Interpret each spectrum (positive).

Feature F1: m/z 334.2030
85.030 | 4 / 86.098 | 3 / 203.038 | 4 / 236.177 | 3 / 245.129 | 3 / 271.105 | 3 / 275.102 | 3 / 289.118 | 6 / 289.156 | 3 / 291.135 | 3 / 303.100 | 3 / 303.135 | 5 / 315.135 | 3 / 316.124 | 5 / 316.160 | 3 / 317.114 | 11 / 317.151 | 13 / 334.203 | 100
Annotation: Best ion formula, uncertain: C19H28NO4+. Observed at 3.6 min.

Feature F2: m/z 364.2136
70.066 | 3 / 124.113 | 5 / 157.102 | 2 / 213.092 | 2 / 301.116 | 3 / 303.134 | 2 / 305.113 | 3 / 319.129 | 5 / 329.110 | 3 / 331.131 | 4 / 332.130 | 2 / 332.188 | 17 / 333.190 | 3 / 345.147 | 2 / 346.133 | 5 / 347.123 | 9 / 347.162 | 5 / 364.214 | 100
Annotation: C20H30NO5+; most likely C20H29NO5 as [M+H]+. No structure assigned. Observed at 3.6 min.

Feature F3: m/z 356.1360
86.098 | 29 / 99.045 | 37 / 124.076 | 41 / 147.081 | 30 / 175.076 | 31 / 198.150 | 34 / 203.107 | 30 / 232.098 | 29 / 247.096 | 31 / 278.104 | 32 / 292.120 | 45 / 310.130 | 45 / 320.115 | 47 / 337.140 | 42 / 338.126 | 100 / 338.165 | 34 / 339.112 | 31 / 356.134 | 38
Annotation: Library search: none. Candidate ion formulas, none certain: C16H22NO8+, score 0.77; C17H26NO3S2+, score 0.14. Assuming C16H22NO8+: assigned ions: 339.112 C16H19O8+, 338.126 C16H20NO7+, 320.115 C16H18NO6+, 310.130 C15H20NO6+, 292.120 C15H18NO5+, 278.104 C14H16NO5+, 232.098 C13H14NO3+, 203.107 C13H15O2+, 175.076 C11H11O2+, 147.081 C10H11O+, 124.076 C7H10NO+, 99.045 C5H7O2+, 86.098 C5H12N+. Losses from the precursor: H2O to 338.126, 2 H2O to 320.115, CH2O2 to 310.130, CH2O2 + H2O to 292.120. Observed at 3.7 min.

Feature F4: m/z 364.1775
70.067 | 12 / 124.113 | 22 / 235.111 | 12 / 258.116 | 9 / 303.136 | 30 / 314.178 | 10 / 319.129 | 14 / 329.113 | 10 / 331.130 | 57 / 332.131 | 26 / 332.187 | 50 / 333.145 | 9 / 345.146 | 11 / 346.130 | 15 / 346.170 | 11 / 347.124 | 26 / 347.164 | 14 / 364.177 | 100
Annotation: Best ion formula, uncertain: C19H26NO6+. Observed at 3.7 min.

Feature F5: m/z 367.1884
83.050 | 5 (C5H7O+) / 136.077 | 4 (C8H10NO+) / 164.072 | 5 (C9H10NO2+) / 189.092 | 4 (C12H13O2+) / 217.088 | 4 (C13H13O3+) / 233.131 | 16 (C13H17N2O2+) / 262.109 | 5 (C14H16NO4+) / 289.118 | 5 (C15H17N2O4+ (C3H10O2 lost)) / 303.127 | 5 / 304.121 | 5 (C16H18NO5+ (C2H9NO lost)) / 307.129 | 5 (C15H19N2O5+ (C3H8O lost)) / 321.145 | 6 (C16H21N2O5+ (C2H6O lost)) / 332.118 | 4 / 335.126 | 8 / 349.098 | 4 / 349.139 | 17 / 350.126 | 11 / 367.190 | 100 (C18H27N2O6+ precursor)
Annotation: Best ion formula, uncertain: C18H27N2O6+. The call may need more than this one scan. (p = 0.62). Observed at 3.9 min.

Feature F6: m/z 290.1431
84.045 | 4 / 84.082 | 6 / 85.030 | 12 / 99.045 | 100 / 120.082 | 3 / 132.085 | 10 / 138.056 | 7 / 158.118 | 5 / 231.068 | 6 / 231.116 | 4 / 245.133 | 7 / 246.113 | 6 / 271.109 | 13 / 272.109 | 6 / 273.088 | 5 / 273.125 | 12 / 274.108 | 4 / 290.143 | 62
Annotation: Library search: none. Candidate ion formulas, none certain: C13H24NO4S+, score 0.46. Fragments with one fitting formula: 99.045 C5H7O2+, 85.030 C4H5O2+, 84.082 C5H10N+. Observed at 3.9 min.

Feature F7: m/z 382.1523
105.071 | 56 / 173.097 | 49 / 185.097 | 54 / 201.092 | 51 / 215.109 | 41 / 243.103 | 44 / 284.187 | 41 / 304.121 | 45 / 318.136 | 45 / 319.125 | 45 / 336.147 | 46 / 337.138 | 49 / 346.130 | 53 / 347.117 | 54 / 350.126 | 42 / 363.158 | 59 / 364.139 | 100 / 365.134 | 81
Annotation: Likely calcium adduct ion: CaC15H29NO6Na+. (p = 0.59). Observed at 4.0 min.

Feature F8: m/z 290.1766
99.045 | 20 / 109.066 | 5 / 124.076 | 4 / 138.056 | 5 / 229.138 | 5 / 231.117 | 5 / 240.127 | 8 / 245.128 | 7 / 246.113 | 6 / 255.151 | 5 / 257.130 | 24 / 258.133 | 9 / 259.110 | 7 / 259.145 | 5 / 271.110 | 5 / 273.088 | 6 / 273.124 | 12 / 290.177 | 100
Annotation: Best ion formula, uncertain: C17H24NO3+. Observed at 4.0 min.

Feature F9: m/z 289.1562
84.045 | 6 (C4H6NO+) / 86.097 | 11 (C5H12N+) / 99.045 | 11 (C5H7O2+) / 119.086 | 5 (C9H11+) / 128.071 | 8 (C6H10NO2+) / 138.056 | 6 (C7H8NO2+) / 143.086 | 5 (C11H11+) / 157.102 | 4 (C12H13+) / 201.091 | 5 (C13H13O2+ (C3H8N2O lost)) / 215.106 | 6 / 229.137 | 11 / 243.112 | 6 / 245.129 | 4 (C14H17N2O2+ (C2H4O lost)) / 257.130 | 96 (C15H17N2O2+ (CH4O lost)) / 258.134 | 10 / 271.108 | 19 / 271.141 | 6 / 289.157 | 100 (C16H21N2O3+ precursor)
Annotation: C16H21N2O3+; most likely C16H20N2O3 as [M+H]+. No structure assigned. (p = 0.78). Observed at 4.0 min.

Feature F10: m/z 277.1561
86.097 | 6 (C5H12N+) / 119.086 | 5 (C9H11+) / 124.077 | 5 (C7H10NO+) / 133.102 | 5 / 147.082 | 5 (C10H11O+) / 157.102 | 6 (C12H13+) / 161.097 | 5 (C11H13O+) / 185.097 | 5 (C13H13O+ (C2H8N2O2 lost)) / 231.115 | 10 (C13H15N2O2+ (C2H6O lost)) / 232.097 | 7 (C13H14NO3+ (C2H7N lost)) / 232.133 | 5 (C14H18NO2+ (CH3NO lost)) / 245.130 | 24 (C14H17N2O2+ (CH4O lost)) / 246.112 | 6 / 259.109 | 14 / 259.145 | 10 (C15H19N2O2+ (H2O lost)) / 260.094 | 8 / 260.129 | 11 (C15H18NO3+ (NH3 lost)) / 277.158 | 100 (C15H21N2O3+ precursor)
Annotation: Best ion formula, uncertain: C15H21N2O3+. (p = 0.72). Observed at 4.0 min.

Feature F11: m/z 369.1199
69.035 | 65 (C4H5O+) / 109.065 | 84 (C7H9O+) / 110.061 | 68 / 124.077 | 71 / 135.081 | 76 / 175.077 | 74 (C11H11O2+) / 189.091 | 81 (C12H13O2+) / 201.092 | 67 (C13H13O2+) / 217.087 | 73 (C13H13O3+) / 231.103 | 64 (C14H15O3+) / 287.130 | 63 / 305.105 | 67 (C16H17O6+ (CH2O2 + H2O lost)) / 323.119 | 70 / 350.126 | 65 / 351.109 | 100 (C17H19O8+ (H2O lost)) / 351.160 | 91 / 352.105 | 70 / 352.140 | 99
Annotation: C17H21O9+; most likely C17H20O9 as [M+H]+. No structure assigned. (p = 0.86). Observed at 4.1 min.

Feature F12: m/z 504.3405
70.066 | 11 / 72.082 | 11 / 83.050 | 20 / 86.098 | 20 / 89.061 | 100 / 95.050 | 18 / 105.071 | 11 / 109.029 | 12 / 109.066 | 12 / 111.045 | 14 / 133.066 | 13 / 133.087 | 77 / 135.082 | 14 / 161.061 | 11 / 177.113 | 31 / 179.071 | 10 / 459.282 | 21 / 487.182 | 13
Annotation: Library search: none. Candidate ion formulas, none certain: C26H50NO6S+, score 0.11. Losses from the precursor: C2H7N to 459.282. Fragments with one fitting formula: 109.066 C7H9O+, 109.029 C6H5O2+, 105.071 C8H9+, 95.050 C6H7O+, 89.061 C4H9O2+, 86.098 C5H12N+, 83.050 C5H7O+, 72.082 C4H10N+, 70.066 C4H8N+. Possible markers: 89.061 (polyethylene glycol unit), 86.098 (leucine or isoleucine immonium). Observed at 4.1 min.

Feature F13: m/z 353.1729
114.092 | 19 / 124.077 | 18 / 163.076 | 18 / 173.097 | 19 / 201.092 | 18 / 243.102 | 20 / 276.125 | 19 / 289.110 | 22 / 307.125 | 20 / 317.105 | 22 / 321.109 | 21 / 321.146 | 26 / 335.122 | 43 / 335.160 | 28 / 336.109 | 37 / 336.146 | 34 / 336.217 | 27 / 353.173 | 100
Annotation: Best ion formula, uncertain: C20H26NaO4+. This ion alone may not settle the call. Observed at 4.3 min.

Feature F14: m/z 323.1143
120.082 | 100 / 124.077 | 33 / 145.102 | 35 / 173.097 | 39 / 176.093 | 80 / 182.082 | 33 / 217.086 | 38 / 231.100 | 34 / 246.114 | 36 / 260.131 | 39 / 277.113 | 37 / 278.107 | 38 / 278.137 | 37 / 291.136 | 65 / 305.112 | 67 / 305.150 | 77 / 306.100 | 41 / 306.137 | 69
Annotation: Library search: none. Formula: undetermined. Fragments with one fitting formula: 145.102 C11H13+, 120.082 C8H10N+. Possible markers: 120.082 (phenylalanine immonium). Observed at 4.4 min.

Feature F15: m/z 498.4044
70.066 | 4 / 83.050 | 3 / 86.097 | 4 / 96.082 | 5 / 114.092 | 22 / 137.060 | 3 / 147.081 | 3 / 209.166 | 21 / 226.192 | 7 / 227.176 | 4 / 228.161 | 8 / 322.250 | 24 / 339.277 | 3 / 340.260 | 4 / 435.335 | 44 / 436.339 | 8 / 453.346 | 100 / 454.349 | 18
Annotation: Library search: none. Formula: undetermined. Losses from the precursor: C2H7N to 453.346. Fragments with one fitting formula: 114.092 C6H12NO+. Observed at 4.5 min.

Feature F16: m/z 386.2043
59.050 | 23 (C3H7O+) / 86.098 | 4 / 87.045 | 18 (C4H7O2+) / 89.061 | 5 (C4H9O2+) / 99.045 | 4 / 103.040 | 44 (C4H7O3+) / 103.076 | 7 (C5H11O2+) / 117.056 | 100 (C5H9O3+) / 118.059 | 4 / 135.081 | 4 / 147.066 | 5 (C6H11O4+) / 161.082 | 10 (C7H13O4+) / 163.076 | 4 / 173.097 | 4 (C12H13O+) / 341.141 | 4 / 368.136 | 5 / 369.175 | 4 (C15H29O10+ (NH3 lost)) / 386.200 | 10
Annotation: C15H32NO10+; most likely C15H28O10 as [M+NH4]+. No structure assigned. (p = 0.74). Observed at 4.5 min.
Chance of each structure for C15H28O10 [M+NH4]+: COC(=O)COCCOCCOCCOCCOCCOCC(=O)O 0.20; none of these 0.80

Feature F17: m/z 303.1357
81.071 | 5 (C6H9+) / 86.097 | 6 (C5H12N+) / 95.087 | 6 (C7H11+) / 99.045 | 7 (C5H7O2+) / 114.092 | 30 (C6H12NO+) / 157.101 | 6 / 187.112 | 7 (C13H15O+) / 190.124 | 6 (C12H16NO+) / 197.097 | 6 (C14H13O+) / 215.106 | 7 / 229.125 | 6 (C15H17O2+ (CH2N2O2 lost)) / 243.104 | 6 (C15H15O3+ (CH4N2O lost)) / 257.122 | 8 / 258.115 | 8 (C15H16NO3+ (CH3NO lost)) / 271.109 | 28 (C15H15N2O3+ (CH4O lost)) / 285.123 | 9 / 286.111 | 10 / 303.136 | 100 (C16H19N2O4+ precursor)
Annotation: Best ion formula, uncertain: C16H19N2O4+. (p = 0.72). Observed at 4.6 min.

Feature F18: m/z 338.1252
124.076 | 50 (C7H10NO+) / 145.102 | 50 (C11H13+) / 159.117 | 43 (C12H15+) / 173.097 | 45 (C12H13O+) / 175.077 | 42 (C11H11O2+) / 189.091 | 49 (C12H13O2+) / 203.108 | 43 (C13H15O2+) / 219.101 | 43 / 246.115 | 78 (C14H16NO3+ (C2H4O4 lost)) / 261.126 | 44 / 274.110 | 56 (C15H16NO4+ (CH2O2 + H2O lost)) / 275.131 | 52 / 292.121 | 67 (C15H18NO5+ (CH2O2 lost)) / 320.116 | 100 (C16H18NO6+ (H2O lost)) / 320.152 | 84 / 320.189 | 44 / 321.146 | 53 / 338.126 | 88 (C16H20NO7+ precursor)
Annotation: Best ion formula, uncertain: C16H20NO7+. (p = 0.72). Observed at 4.6 min.

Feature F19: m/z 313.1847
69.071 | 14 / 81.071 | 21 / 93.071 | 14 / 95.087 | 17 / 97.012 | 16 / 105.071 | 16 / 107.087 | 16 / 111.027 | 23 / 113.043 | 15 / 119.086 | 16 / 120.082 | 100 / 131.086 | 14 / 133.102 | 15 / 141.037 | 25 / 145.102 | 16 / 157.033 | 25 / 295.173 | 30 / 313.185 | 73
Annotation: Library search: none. Formula: undetermined. Losses from the precursor: H2O to 295.173. Fragments with one fitting formula: 119.086 C9H11+, 107.087 C8H11+, 105.071 C8H9+, 95.087 C7H11+, 93.071 C7H9+, 81.071 C6H9+, 69.071 C5H9+. Observed at 4.6 min.

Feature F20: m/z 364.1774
147.082 | 26 (C10H11O+) / 173.098 | 28 (C12H13O+) / 177.093 | 26 (C11H13O2+) / 199.113 | 30 (C14H15O+) / 201.093 | 26 (C13H13O2+) / 213.092 | 35 (C14H13O2+) / 215.109 | 28 (C14H15O2+) / 229.124 | 30 (C15H17O2+) / 259.099 | 29 (C15H15O4+) / 301.110 | 34 (C17H17O5+ (C2H9NO lost)) / 318.136 | 31 (C17H20NO5+ (C2H6O lost)) / 319.122 | 37 / 319.163 | 31 / 346.130 | 51 / 346.168 | 27 (C19H24NO5+ (H2O lost)) / 347.116 | 57 / 347.159 | 27 / 364.177 | 100 (C19H26NO6+ precursor)
Annotation: Ion formula C19H26NO6+; adduct and structure open. (p = 0.99). Observed at 4.7 min.

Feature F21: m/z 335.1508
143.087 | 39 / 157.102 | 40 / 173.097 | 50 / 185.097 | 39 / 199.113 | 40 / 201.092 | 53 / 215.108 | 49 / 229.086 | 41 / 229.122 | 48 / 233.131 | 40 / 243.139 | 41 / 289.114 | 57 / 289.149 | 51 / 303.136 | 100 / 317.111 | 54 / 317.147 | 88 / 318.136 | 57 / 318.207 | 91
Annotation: Likely calcium adduct ion: CaC15H28O4Na+. (p = 0.53). Observed at 4.7 min.

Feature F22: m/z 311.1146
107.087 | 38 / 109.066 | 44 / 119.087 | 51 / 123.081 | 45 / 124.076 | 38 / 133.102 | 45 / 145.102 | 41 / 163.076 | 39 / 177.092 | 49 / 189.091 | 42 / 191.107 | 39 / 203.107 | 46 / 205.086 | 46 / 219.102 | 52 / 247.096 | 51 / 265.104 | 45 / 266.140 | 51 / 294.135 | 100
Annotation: Likely calcium adduct ion: CaC9H23N2O7+. (p = 0.56). Observed at 4.7 min.

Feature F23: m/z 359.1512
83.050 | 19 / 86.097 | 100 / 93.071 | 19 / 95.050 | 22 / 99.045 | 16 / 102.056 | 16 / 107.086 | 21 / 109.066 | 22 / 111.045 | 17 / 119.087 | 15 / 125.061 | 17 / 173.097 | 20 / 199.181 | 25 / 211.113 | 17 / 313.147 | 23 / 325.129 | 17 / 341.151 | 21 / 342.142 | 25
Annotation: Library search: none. Formula: undetermined. Losses from the precursor: CH2O2 to 313.147. Fragments with one fitting formula: 119.087 C9H11+, 111.045 C6H7O2+, 109.066 C7H9O+, 107.086 C8H11+, 102.056 C4H8NO2+, 99.045 C5H7O2+, 95.050 C6H7O+, 93.071 C7H9+, 86.097 C5H12N+, 83.050 C5H7O+. Possible markers: 86.097 (leucine or isoleucine immonium). Observed at 4.8 min.

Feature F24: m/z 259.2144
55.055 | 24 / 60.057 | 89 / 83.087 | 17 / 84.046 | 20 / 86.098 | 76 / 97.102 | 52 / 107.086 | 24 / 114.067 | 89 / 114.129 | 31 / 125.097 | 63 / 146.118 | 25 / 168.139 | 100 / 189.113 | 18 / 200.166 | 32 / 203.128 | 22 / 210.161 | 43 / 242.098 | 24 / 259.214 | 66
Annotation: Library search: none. Candidate ion formulas, none certain: C12H27N4O2+, score 0.88. The first would be C12H26N4O2 as [M+H]+. Assuming C12H27N4O2+: fragment formulas: 210.161 C11H20N3O+, 200.166 C11H22NO2+, 168.139 C10H18NO+, 146.118 C7H16NO2+, 125.097 C8H13O+, 114.129 C7H16N+, 114.067 C4H8N3O+, 107.086 C8H11+, 97.102 C7H13+, 86.098 C5H12N+, 84.046 C4H6NO+, 83.087 C6H11+, 55.055 C4H7+. Observed at 5.0 min.

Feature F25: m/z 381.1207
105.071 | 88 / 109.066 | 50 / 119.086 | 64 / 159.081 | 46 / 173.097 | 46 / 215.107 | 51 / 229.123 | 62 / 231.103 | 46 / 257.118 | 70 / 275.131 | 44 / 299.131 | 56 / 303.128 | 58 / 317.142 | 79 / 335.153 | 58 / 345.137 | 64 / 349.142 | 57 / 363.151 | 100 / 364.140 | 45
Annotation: Likely calcium adduct ion: CaC15H26O7Na+. (p = 0.52). Observed at 5.1 min.

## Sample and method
Listed for the study as a whole: Synechococcus, environmental samples
Instrument: Q Exactive
Method: Pos mode, MS2
Project: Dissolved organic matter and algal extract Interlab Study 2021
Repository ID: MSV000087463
